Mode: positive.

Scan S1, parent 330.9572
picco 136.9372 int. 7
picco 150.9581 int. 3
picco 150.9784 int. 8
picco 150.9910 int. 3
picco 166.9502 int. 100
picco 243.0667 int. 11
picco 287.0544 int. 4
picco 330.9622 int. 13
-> Likely inorganic or metal-containing ion. (p = 0.80). Eluted at 0.4 min.

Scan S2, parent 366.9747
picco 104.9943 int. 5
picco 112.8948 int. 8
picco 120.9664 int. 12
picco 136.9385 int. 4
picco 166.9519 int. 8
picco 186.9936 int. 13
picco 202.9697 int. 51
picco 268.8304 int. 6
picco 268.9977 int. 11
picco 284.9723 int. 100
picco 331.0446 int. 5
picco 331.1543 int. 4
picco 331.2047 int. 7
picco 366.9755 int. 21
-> Likely inorganic or metal-containing ion. (p = 0.80). Eluted at 0.4 min.

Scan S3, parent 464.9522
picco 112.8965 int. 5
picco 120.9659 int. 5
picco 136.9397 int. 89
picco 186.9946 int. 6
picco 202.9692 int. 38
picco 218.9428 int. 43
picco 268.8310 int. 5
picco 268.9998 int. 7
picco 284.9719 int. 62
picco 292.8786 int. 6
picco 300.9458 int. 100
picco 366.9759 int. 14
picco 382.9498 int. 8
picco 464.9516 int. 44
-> Likely inorganic or metal-containing ion. (p = 0.80). Eluted at 0.4 min.

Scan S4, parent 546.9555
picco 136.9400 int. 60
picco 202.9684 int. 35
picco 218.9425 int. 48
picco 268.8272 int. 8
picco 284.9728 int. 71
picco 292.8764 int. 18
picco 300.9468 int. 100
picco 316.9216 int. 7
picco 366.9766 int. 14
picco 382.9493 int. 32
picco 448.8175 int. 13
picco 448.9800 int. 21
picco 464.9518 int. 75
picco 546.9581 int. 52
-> Likely inorganic or metal-containing ion. (p = 0.80). Eluted at 0.4 min.

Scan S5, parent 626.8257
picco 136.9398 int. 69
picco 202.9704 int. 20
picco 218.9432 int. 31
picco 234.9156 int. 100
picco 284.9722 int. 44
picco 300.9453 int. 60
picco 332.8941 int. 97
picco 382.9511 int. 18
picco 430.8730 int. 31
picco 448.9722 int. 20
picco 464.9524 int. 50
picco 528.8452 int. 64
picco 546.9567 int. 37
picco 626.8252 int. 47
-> Likely inorganic or metal-containing ion. This scan alone may not settle the call. (p = 0.70). Eluted at 0.4 min.

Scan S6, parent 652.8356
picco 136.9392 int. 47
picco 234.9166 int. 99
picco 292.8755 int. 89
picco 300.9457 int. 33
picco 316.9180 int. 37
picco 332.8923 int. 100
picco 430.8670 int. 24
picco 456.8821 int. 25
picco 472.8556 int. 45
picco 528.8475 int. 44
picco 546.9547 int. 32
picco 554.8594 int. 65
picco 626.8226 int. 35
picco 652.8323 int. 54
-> Likely inorganic or metal-containing ion. (p = 0.80). Eluted at 0.4 min.

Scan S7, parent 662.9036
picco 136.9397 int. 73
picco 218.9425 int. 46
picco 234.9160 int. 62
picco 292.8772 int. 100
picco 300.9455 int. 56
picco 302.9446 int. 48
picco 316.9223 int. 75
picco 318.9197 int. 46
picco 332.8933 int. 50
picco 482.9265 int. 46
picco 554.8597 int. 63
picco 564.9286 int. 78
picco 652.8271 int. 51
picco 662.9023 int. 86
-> Likely inorganic or metal-containing ion. (p = 0.80). Eluted at 0.4 min.

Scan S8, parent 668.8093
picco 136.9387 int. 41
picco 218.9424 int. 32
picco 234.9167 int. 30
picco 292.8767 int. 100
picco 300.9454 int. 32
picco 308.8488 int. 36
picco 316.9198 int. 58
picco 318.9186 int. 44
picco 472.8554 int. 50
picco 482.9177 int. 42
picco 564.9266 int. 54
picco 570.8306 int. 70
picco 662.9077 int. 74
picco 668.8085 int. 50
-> Likely inorganic or metal-containing ion. (p = 0.80). Eluted at 0.4 min.

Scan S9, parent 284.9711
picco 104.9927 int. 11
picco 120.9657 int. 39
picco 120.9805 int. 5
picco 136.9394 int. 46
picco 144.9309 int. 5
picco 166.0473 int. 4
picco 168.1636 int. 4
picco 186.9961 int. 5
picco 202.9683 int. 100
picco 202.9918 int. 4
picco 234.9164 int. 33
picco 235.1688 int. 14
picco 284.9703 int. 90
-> Likely inorganic or metal-containing ion. (p = 0.80). Eluted at 0.4 min.

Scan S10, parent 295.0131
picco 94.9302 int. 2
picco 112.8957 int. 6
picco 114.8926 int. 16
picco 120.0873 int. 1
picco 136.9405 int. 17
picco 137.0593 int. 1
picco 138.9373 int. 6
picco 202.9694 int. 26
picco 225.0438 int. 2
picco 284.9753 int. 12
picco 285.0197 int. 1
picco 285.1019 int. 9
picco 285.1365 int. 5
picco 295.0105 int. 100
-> Likely inorganic or metal-containing ion. (p = 0.80). Eluted at 0.4 min.

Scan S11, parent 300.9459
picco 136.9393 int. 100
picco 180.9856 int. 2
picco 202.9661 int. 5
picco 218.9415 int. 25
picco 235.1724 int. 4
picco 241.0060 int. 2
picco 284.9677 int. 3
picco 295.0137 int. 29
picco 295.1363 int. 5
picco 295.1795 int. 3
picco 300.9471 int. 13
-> Likely inorganic or metal-containing ion. (p = 0.80). Eluted at 0.4 min.

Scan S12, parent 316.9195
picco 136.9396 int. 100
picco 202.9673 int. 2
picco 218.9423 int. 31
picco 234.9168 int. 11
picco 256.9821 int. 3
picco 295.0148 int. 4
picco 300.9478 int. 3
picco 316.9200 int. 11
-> Likely salt cluster ion: C4H9O8PNaK2+. (p = 0.97). Eluted at 0.5 min.

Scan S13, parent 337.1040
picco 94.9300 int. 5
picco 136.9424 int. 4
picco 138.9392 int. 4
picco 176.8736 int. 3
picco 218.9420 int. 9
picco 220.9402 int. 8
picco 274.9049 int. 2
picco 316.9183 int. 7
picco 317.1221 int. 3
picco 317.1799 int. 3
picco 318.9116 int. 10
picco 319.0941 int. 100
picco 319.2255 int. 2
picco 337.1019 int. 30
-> Mass differences fit H2O to 319.0941. Formula candidates: C15H17N2O7+ 0.23. Eluted at 0.5 min.

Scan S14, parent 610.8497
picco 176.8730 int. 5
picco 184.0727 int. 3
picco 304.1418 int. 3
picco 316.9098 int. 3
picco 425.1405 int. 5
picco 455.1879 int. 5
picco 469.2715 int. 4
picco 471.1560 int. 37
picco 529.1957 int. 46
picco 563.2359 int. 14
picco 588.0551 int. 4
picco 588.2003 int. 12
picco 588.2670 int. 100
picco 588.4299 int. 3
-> Likely inorganic or metal-containing ion. This scan alone may not settle the call. (p = 0.77). Eluted at 0.5 min.

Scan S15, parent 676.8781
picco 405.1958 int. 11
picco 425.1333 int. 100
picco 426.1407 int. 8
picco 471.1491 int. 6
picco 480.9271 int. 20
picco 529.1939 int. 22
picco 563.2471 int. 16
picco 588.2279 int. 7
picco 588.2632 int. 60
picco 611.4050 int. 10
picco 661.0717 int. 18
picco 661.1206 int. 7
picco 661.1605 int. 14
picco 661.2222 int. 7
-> Likely inorganic or metal-containing ion. This scan alone may not settle the call. (p = 0.72). Eluted at 0.5 min.

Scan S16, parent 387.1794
picco 79.0571 int. 7
picco 105.0706 int. 66 = C8H9+
picco 121.0658 int. 8 = C8H9O+
picco 121.0744 int. 10
picco 129.0540 int. 8 = C6H9O3+
picco 136.9324 int. 5
picco 267.1219 int. 6 = C14H19O5+
picco 277.0852 int. 41
picco 305.1341 int. 6
picco 318.1567 int. 6
picco 375.1262 int. 10
picco 375.1829 int. 83
picco 375.2246 int. 5
picco 387.1787 int. 100 = C22H27O6+ (precursor)
-> Ion formula probably C22H27O6+. (p = 0.58). Eluted at 0.5 min.
Possible structures for C22H26O6 [M+H]+ (probability): 0.49 Cc1ccc(C2OC3COC(c4ccc(C)cc4)OC3C(C(O)CO)O2)cc1 | 0.51 none of these

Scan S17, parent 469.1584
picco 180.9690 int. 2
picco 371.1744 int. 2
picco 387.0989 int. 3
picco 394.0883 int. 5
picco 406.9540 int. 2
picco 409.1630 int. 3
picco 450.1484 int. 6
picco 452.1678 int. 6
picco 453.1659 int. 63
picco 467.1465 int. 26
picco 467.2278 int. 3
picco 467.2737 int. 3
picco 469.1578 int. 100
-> Formula candidates: C22H26N2NaO8+ 0.11. Eluted at 0.5 min.

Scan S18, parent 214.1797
picco 55.0583 int. 8
picco 67.0562 int. 5
picco 95.0858 int. 12 = C7H11+
picco 100.1123 int. 9 = C6H14N+
picco 119.0871 int. 6
picco 126.1268 int. 6
picco 154.1233 int. 100 = C9H16NO+ (C3H8O lost)
picco 155.1066 int. 5 = C9H15O2+ (C3H9N lost)
picco 161.1332 int. 6 = C12H17+ (2 H2O + NH3 lost)
picco 172.1323 int. 6
picco 179.1428 int. 10 = C12H19O+ (H2O + NH3 lost)
picco 196.1676 int. 5
picco 197.1536 int. 6 = C12H21O2+ (NH3 lost)
picco 214.1788 int. 49 = C12H24NO2+ (precursor)
-> Likely formula C12H23NO2 ([M+H]+, ion C12H24NO2+). (p = 0.81). Eluted at 0.5 min.

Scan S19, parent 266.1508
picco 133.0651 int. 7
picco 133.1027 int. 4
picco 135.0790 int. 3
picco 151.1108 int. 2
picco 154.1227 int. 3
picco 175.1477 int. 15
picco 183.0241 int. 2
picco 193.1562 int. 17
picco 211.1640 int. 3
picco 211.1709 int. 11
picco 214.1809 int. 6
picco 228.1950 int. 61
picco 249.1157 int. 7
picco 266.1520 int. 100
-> Ion formula probably C13H25KNO2+. Another ion of the same compound would help confirm this. Eluted at 0.5 min.

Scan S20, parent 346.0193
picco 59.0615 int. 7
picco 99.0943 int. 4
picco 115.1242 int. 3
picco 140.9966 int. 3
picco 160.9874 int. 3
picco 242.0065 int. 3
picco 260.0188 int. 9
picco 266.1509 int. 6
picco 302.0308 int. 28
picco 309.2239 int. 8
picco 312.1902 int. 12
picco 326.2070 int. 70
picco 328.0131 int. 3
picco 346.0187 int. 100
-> Mass differences fit CO2 to 302.0308, C3H2O3 to 260.0188. Small ions: 59.0615 C2H7N2+. Eluted at 0.5 min.

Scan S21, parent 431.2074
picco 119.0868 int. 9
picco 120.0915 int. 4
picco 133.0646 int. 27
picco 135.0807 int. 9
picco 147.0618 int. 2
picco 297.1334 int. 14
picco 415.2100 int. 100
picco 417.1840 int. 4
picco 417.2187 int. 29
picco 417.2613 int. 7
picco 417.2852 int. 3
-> Composition C24H31O7+; not identified further. This scan alone may not settle the call. Eluted at 0.6 min.

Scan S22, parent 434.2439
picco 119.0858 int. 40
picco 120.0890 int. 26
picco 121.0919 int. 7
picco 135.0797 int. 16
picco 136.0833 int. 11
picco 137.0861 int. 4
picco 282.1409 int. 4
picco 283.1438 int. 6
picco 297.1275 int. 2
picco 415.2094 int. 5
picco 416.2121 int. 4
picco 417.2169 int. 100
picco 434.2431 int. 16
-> Mass differences fit NH3 to 417.2169. Formula candidates: C26H32N3O3+ 0.84. The first would be C26H31N3O3 as [M+H]+. Under C26H32N3O3+: peaks explained: 417.2169 C26H29N2O3+, 283.1438 C17H19N2O2+, 119.0858 C9H11+. Eluted at 0.6 min.

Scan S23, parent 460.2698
picco 119.0858 int. 50 = C9H11+
picco 133.0644 int. 1
picco 135.0798 int. 15 = C9H11O+
picco 147.0650 int. 1
picco 281.1372 int. 9 = C15H21O5+
picco 295.1153 int. 2
picco 397.1991 int. 1
picco 415.2112 int. 60 = C24H31O6+ (C2H7N lost)
picco 417.2173 int. 16
picco 434.2417 int. 2
picco 460.2687 int. 100 = C26H38NO6+ (precursor)
-> Ion formula probably C26H38NO6+. (p = 0.59). Eluted at 0.6 min.

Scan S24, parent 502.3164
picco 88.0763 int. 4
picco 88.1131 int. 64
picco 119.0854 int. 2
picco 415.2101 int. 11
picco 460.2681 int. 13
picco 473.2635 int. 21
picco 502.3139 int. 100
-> Small ions: 88.1131 C5H14N+, 88.0763 C4H10NO+. Eluted at 0.6 min.

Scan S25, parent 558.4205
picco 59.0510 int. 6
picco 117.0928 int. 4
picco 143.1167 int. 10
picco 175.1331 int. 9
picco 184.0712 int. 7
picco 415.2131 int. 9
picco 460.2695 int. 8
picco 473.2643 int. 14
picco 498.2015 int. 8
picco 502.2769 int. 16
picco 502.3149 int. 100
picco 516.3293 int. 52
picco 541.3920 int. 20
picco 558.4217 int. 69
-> Ion formula probably C27H60NO10+. This scan alone may not settle the call. Much of the strong signal is not assigned to this ion. Eluted at 0.6 min.

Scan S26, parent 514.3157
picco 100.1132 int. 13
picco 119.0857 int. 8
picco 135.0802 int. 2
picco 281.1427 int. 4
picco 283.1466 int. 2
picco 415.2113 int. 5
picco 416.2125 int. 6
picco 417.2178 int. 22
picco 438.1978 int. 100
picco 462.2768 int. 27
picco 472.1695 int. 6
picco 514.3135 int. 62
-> Small ions: 119.0857 C9H11+, 100.1132 C6H14N+. Eluted at 0.6 min.

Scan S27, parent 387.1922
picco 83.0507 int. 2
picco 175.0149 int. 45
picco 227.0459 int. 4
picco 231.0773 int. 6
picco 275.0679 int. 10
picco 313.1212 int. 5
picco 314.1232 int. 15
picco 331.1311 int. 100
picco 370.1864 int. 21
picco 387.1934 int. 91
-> Mass differences fit C4H8 to 331.1311. Formula candidates: C19H32O6P+ 0.30; C21H27N2O5+ 0.24. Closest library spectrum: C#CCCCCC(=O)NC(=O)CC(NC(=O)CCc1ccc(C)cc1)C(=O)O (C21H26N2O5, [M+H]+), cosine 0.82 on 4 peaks; too weak to name it. Eluted at 0.7 min.

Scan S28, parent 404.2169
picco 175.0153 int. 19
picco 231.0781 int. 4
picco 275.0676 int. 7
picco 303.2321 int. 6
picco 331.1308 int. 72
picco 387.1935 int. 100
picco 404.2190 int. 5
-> Formula candidates: C21H30N3O5+ 0.66. Under C21H30N3O5+: assigned ions: 387.1935 C21H27N2O5+, 331.1308 C17H19N2O5+, 275.0676 C13H11N2O5+. Eluted at 0.8 min.

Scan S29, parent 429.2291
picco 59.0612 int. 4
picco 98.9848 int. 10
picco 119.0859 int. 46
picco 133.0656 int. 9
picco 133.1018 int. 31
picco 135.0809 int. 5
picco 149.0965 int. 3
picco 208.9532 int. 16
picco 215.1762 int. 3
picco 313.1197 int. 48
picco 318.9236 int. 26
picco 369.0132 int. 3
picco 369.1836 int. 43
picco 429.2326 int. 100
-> Small ions: 133.1018 C10H13+, 119.0859 C9H11+, 59.0612 C2H7N2+. Eluted at 0.9 min.

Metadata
Organism: Mus musculus
Study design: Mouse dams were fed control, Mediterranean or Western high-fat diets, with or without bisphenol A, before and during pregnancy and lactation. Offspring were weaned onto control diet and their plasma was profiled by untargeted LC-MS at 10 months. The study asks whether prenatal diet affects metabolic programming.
Treatment: maternal Western high-fat diet, no BPA
Material: plasma
Time: 10 months
Dataset: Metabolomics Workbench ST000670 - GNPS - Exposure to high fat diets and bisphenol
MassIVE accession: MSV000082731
